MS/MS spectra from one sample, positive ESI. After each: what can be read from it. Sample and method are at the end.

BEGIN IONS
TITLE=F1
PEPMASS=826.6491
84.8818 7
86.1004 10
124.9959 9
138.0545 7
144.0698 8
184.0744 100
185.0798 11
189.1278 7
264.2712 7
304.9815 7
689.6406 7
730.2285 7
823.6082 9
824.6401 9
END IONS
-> Tentative composition C47H90N2O7P+. It comes off at 511 s.

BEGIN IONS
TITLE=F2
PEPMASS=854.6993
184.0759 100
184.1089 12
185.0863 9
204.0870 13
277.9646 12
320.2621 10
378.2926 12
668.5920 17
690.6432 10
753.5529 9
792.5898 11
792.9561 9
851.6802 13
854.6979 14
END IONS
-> Tentative composition C50H97NO7P+. It comes off at 511 s.
Peak assignments: m/z 854.6979 C50H97NO7P+ (precursor); m/z 690.6432 C44H84NO4+ loss of C6H13O3P; m/z 184.1089 C6H19NO3P+; m/z 184.0759 C12H10NO+

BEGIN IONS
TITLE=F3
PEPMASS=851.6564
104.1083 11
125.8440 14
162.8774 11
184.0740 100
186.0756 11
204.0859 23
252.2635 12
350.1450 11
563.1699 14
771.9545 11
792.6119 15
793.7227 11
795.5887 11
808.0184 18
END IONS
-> Tentative composition C47H93N2NaO7P+. This ion alone may not settle the call. It comes off at 512 s.

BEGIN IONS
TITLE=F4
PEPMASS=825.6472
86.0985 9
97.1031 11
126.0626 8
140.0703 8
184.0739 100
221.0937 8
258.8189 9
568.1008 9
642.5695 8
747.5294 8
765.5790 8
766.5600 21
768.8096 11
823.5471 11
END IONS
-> C47H90N2O7P+; most likely C47H86NO7P as [M+NH4]+. No structure assigned. It comes off at 512 s.
Peak assignments: m/z 765.5790 C45H82O7P+ loss of C2H8N2; m/z 184.0739 C5H15NO4P+; m/z 140.0703 C7H10NO2+

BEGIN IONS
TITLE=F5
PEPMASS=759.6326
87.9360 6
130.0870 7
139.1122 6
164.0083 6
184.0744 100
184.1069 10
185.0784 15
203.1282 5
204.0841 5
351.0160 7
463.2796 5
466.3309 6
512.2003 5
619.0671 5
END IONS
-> A weak lead: SM 38:1;O2, C43H87N2O6P, [M+H]+. It comes off at 520 s.
Peak assignments: m/z 466.3309 C23H49NO6P+; m/z 139.1122 C9H15O+; m/z 130.0870 C6H12NO2+

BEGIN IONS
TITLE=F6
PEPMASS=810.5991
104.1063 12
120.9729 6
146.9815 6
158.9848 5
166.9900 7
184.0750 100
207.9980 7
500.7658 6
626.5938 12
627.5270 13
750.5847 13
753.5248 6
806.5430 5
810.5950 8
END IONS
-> C46H85NO8P+; most likely C46H84NO8P as [M+H]+. No structure assigned. Class: Glycerophospholipids. It comes off at 536 s.
Peak assignments: m/z 810.5950 C46H85NO8P+ (precursor); m/z 166.9900 C7H4O3P+; m/z 158.9848 C5H4O4P+; m/z 104.1063 C5H14NO+

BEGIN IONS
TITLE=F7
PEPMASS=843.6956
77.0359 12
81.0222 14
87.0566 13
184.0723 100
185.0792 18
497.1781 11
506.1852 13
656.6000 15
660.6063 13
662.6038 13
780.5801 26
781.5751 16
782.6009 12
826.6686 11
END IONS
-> A weak lead: PC O-40:3, C48H92NO7P, [M+NH4]+. It comes off at 555 s.
Peak assignments: m/z 826.6686 C48H93NO7P+ loss of NH3; m/z 184.0723 C5H15NO4P+; m/z 87.0566 C3H7N2O+

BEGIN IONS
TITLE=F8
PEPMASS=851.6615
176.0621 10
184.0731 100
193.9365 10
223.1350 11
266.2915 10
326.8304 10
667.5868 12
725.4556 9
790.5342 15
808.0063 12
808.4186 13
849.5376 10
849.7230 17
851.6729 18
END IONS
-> Tentative composition C49H92N2O7P+. It comes off at 563 s.
Peak assignments: m/z 851.6729 C49H92N2O7P+ (precursor); m/z 184.0731 C5H15NO4P+

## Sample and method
Mass spectrometer: maXis
Run type: blank
Title: CF Strains ASM Media
Tags: Cystic Fibrosis, isolates, pathogen
